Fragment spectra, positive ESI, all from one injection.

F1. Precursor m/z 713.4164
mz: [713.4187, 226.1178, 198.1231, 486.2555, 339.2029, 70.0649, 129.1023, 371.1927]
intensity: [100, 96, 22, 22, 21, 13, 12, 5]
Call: Fragment formulas: 226.1178 C10H16N3O3+, 198.1231 C9H16N3O2+, 129.1023 C6H13N2O+, 70.0649 C4H8N+. Best ion formula, uncertain: C32H57N8O10+. RT = 2.9 min

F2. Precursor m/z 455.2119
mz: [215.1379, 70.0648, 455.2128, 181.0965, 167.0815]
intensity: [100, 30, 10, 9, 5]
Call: The ion is C20H31N4O8+. This scan alone may not settle the call. RT = 3.0 min

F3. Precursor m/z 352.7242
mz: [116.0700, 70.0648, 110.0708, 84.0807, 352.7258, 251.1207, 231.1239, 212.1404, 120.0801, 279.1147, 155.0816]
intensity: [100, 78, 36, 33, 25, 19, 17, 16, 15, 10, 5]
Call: Fragments with one fitting formula: 116.0700 C5H10NO2+, 84.0807 C5H10N+, 70.0648 C4H8N+. Formula: undetermined. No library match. RT = 3.7 min

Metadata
Source: Burkholderia cenocepacia
MS platform: impact II
Sample: strain: J21315; extract: solid-phase extraction; time: 48 h; medium: LB
Project: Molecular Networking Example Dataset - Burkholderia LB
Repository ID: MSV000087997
